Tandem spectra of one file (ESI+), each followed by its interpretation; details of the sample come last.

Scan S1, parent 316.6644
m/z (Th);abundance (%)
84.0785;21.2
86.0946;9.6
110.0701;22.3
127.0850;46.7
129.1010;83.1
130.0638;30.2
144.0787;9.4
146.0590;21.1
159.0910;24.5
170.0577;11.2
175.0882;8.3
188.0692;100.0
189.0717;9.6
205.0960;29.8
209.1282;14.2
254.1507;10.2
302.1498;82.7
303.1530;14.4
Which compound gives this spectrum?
Small ions: 86.0946 C5H12N+. No formula scored well. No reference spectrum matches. Eluted at 3.3 min.

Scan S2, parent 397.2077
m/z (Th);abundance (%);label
110.0709;18.5;C5H8N3+
132.1004;22.4;C6H14NO2+
143.1163;40.3;C7H15N2O+
169.0586;19.7;C7H9N2O3+
171.1126;22.7;C8H15N2O2+
183.0757;26.7;C8H11N2O3+
183.1480;49.7;C10H19N2O+
197.1268;32.7;C10H17N2O2+
199.1057;24.5;C9H15N2O3+
229.1539;100.0;C11H21N2O3+
241.1290;95.5;C10H17N4O3+
243.1323;22.5;
258.1554;38.9;
266.1108;24.8;C12H16N3O4+
269.1226;30.8;C11H17N4O4+
286.1504;67.6;
371.2394;46.1;
372.2433;18.9;
Annotation?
Likely formula C18H28N4O6 ([M+H]+, ion C18H29N4O6+). Eluted at 3.2 min.

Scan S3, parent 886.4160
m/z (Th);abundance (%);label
227.1021;4.5;
245.1137;5.5;
296.1233;8.0;
324.1543;23.4;
409.2445;4.7;
437.2395;15.1;
522.2184;11.3;
540.2304;4.3;
551.2811;7.1;
573.2867;7.0;
635.3025;9.1;
653.3137;23.4;
654.3168;8.8;
670.3403;100.0;
671.3376;43.2;
672.3354;10.8;
868.4056;4.4;C37H58N9O15+
886.4140;47.1;C37H60N9O16+ (precursor)
Annotation?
Likely formula C37H59N9O16 ([M+H]+, ion C37H60N9O16+). Eluted at 3.1 min.

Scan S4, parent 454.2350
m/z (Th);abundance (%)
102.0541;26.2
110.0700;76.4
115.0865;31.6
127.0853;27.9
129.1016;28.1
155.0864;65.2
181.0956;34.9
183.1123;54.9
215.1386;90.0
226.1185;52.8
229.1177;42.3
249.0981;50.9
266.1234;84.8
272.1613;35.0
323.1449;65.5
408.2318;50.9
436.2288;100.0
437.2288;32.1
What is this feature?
Small ions: 115.0865 C5H11N2O+, 102.0541 C4H8NO2+. Candidate ion formulas, none certain: C18H36N3O10+, score 0.09. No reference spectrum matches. Eluted at 3.1 min.

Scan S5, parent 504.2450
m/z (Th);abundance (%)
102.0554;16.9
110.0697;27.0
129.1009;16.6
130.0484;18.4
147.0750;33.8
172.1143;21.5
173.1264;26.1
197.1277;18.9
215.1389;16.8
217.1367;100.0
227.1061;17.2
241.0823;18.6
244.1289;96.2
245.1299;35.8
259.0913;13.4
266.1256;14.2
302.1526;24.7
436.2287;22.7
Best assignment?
Small ions: 147.0750 C5H11N2O3+, 102.0554 C4H8NO2+. No formula scored well. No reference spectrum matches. Eluted at 3.0 min.

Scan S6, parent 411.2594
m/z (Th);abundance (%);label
86.0950;6.7;C5H12N+
110.0704;7.6;C5H8N3+
112.1117;12.2;C7H14N+
129.1012;9.1;C6H13N2O+
139.1212;5.6;C8H15N2+
141.1371;12.0;C8H17N2+
153.1012;100.0;C8H13N2O+
154.1017;7.6;
169.1322;49.5;C9H17N2O+
170.1362;7.2;
181.0977;32.8;C9H13N2O2+
197.1279;31.7;C10H17N2O2+
198.1317;5.1;
199.1064;8.0;C9H15N2O3+
215.1382;92.9;C10H19N2O3+
216.1419;10.3;
298.1757;46.4;C14H24N3O4+
299.1751;6.1;C18H23N2O2+
Best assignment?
Likely formula C20H34N4O5 ([M+H]+, ion C20H35N4O5+). Eluted at 3.2 min.

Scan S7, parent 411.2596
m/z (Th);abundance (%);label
98.0942;5.5;
110.0702;4.1;C5H8N3+
112.1106;9.8;C7H14N+
113.0703;5.9;C5H9N2O+
141.1389;14.0;C8H17N2+
153.1012;96.4;C8H13N2O+
154.1042;9.3;
169.1327;46.8;C9H17N2O+
170.1371;4.8;
181.0963;32.2;C9H13N2O2+
183.1477;4.6;C10H19N2O+
197.1283;41.6;C10H17N2O2+
198.1309;5.2;
215.1390;100.0;C10H19N2O3+
216.1416;9.2;
298.1758;52.9;C14H24N3O4+
299.1786;9.5;
392.1585;4.5;
What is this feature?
Likely formula C20H34N4O5 ([M+H]+, ion C20H35N4O5+). Eluted at 3.2 min.

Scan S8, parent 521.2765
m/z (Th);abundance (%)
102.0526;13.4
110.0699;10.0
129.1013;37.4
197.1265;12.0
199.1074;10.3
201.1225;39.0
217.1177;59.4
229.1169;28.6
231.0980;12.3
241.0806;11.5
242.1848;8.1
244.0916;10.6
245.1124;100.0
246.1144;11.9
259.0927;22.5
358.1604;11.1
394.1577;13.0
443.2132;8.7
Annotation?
No formula scored well. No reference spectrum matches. Eluted at 2.9 min.

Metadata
Sample origin: Staphylococcus aureus
Acquired on: impact
Method: positive polarity, MS2
Medium: CA-MHB
Strain: LAC
Time: 1.0 h
Title: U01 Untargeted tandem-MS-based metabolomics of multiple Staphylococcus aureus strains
